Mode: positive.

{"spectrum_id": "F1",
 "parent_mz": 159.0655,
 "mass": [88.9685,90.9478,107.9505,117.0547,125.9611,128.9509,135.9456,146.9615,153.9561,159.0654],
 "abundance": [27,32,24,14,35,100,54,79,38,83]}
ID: Likely inorganic or metal-containing ion. tR 0.5 min.

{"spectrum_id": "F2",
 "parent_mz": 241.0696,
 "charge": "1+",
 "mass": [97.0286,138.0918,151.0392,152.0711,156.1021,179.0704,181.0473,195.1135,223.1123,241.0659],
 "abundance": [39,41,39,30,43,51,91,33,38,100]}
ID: Precursor loses C2H4O2 to 181.0473. Low-mass fragments fit 97.0286 C5H5O2+. tR 0.6 min.

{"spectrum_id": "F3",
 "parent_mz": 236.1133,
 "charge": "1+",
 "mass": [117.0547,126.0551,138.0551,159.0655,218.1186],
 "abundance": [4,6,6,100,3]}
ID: Likely triacetin, CC(=O)OCC(COC(C)=O)OC(C)=O (C9H14O6, [M+NH4]+). tR 0.7 min.
Possible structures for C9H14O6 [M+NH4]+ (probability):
- triacetin, CC(=O)OCC(COC(C)=O)OC(C)=O, p=0.80
- 1,1-diacetyloxypropan-2-yl acetate, CC(=O)OC(C)C(OC(C)=O)OC(C)=O, p=0.04
- none of these, p=0.16
Fragment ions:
- 117.0547 = C5H9O3+
- 159.0655 = C7H11O4+ (C2H7NO2 lost)

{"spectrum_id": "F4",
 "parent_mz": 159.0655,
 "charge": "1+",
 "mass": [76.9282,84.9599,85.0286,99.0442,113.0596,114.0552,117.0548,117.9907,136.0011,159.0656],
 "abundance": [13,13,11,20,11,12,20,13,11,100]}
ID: Tentative composition C7H11O4+. May be an in-source fragment. tR 0.7 min.
Fragment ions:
- 85.0286 = C4H5O2+ (C3H6O2 lost)
- 99.0442 = C5H7O2+ (C2H4O2 lost)
- 113.0596 = C6H9O2+ (CH2O2 lost)
- 117.0548 = C5H9O3+ (C2H2O lost)
- 159.0656 = precursor

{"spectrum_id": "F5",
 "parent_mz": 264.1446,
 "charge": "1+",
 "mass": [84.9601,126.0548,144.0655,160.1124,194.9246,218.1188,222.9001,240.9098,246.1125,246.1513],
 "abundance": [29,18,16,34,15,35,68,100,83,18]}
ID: The ion is C11H22NO6+. This scan alone may not settle the call. tR 0.7 min.

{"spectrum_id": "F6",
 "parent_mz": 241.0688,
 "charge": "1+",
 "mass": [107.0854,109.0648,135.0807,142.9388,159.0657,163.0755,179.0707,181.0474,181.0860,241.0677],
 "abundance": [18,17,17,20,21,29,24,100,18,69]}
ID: Tentatively triacetin, CC(=O)OCC(COC(C)=O)OC(C)=O (C9H14O6, [M+Na]+). tR 0.7 min.
Possible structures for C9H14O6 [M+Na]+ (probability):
- triacetin, CC(=O)OCC(COC(C)=O)OC(C)=O, p=0.56
- 3-acetyloxy-2-(acetyloxymethyl)-2-methylpropanoic acid, CC(=O)OCC(C)(COC(C)=O)C(=O)O, p=0.06
- dimethyl 3-acetyloxypentanedioate, COC(=O)CC(CC(=O)OC)OC(C)=O, p=0.04
- none of these, p=0.34
Fragment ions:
- 109.0648 = C7H9O+
- 159.0657 = C7H11O4+ (C2H3NaO2 lost)
- 181.0474 = C7H10NaO4+ (C2H4O2 lost)
- 241.0677 = precursor

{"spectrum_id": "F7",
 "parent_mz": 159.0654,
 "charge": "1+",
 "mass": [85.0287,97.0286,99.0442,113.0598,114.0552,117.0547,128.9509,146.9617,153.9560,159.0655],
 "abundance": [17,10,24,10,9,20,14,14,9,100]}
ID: Likely formula C7H10O4 ([M+H]+, ion C7H11O4+). tR 0.8 min.
Fragment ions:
- 85.0287 = C4H5O2+ (C3H6O2 lost)
- 97.0286 = C5H5O2+ (C2H6O2 lost)
- 99.0442 = C5H7O2+ (C2H4O2 lost)
- 113.0598 = C6H9O2+ (CH2O2 lost)
- 117.0547 = C5H9O3+ (C2H2O lost)
- 159.0655 = precursor

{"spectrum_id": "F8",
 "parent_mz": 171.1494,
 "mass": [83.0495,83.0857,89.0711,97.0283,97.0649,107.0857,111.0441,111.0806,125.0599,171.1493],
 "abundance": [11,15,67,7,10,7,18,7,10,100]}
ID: Likely formula C9H18N2O ([M+H]+, ion C9H19N2O+). tR 0.8 min.
Possible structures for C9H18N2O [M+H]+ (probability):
- 3-Cyclohexyl-1,1-dimethylurea, CN(C)C(=O)NC1CCCCC1, p=0.12
- 1-Cyclohexyl-3-ethylurea, CCNC(=O)NC1CCCCC1, p=0.05
- none of these, p=0.83
Fragment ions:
- 83.0495 = C5H7O+ (C4H12N2 lost)
- 83.0857 = C6H11+ (C3H8N2O lost)
- 89.0711 = C3H9N2O+ (C6H10 lost)
- 97.0649 = C6H9O+ (C3H10N2 lost)
- 107.0857 = C8H11+ (CH8N2O lost)
- 111.0806 = C7H11O+ (C2H8N2 lost)
- 171.1493 = precursor

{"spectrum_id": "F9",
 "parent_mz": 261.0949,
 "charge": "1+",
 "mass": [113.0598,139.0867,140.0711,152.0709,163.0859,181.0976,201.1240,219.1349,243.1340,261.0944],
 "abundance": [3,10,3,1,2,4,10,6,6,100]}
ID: Tentative composition C9H18NaO7+. tR 0.9 min.

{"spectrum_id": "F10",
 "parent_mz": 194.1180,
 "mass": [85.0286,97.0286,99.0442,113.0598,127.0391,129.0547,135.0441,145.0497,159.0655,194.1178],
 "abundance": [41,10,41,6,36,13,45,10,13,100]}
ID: Ranked ion formulas (unconfirmed): C11H16NO2+ (61% of fragment height). If right, neutral C11H15NO2, [M+H]+. Under C11H16NO2+: fragment formulas: 135.0441 C8H7O2+, 113.0598 C6H9O2+, 99.0442 C5H7O2+, 97.0286 C5H5O2+, 85.0286 C4H5O2+. Precursor loses C3H9N to 135.0441. tR 0.9 min.

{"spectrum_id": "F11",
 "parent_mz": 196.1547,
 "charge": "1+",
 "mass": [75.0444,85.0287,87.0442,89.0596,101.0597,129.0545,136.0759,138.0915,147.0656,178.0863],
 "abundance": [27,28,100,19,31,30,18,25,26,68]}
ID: Tentative composition C8H22NO4+. This scan alone may not settle the call. tR 1.0 min.

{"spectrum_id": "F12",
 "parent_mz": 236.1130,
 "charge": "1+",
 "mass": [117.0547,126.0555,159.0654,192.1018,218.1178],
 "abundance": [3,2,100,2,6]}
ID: Likely triacetin, CC(=O)OCC(COC(C)=O)OC(C)=O (C9H14O6, [M+NH4]+). tR 1.0 min.
Possible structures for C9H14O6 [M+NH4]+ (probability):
- triacetin, CC(=O)OCC(COC(C)=O)OC(C)=O, p=0.81
- 1,1-diacetyloxypropan-2-yl acetate, CC(=O)OC(C)C(OC(C)=O)OC(C)=O, p=0.04
- none of these, p=0.15
Fragment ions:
- 159.0654 = C7H11O4+ (C2H7NO2 lost)

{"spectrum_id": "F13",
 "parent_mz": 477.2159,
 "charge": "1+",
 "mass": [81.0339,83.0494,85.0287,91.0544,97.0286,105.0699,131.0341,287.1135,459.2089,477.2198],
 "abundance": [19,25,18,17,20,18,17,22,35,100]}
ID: Low-mass fragments fit 105.0699 C8H9+, 97.0286 C5H5O2+, 91.0544 C7H7+, 85.0287 C4H5O2+, 83.0494 C5H7O+, 81.0339 C5H5O+. Often a marker: 91.0544 (benzyl or tropylium); isomers are possible. tR 1.0 min.

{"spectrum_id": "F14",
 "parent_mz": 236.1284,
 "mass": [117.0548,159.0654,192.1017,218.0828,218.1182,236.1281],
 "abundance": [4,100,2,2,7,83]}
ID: Tentative composition C13H18NO3+. tR 1.0 min.

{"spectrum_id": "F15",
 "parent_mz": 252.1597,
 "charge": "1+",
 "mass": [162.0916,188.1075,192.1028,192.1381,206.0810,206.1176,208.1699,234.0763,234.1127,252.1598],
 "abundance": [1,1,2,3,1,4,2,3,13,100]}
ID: Tentative composition C14H22NO3+. tR 1.1 min.

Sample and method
Source given for the study: Coral reef
Setting: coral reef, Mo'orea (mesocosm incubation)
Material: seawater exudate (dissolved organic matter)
Dataset: IIN - Coral Reef Metabolites Moorea
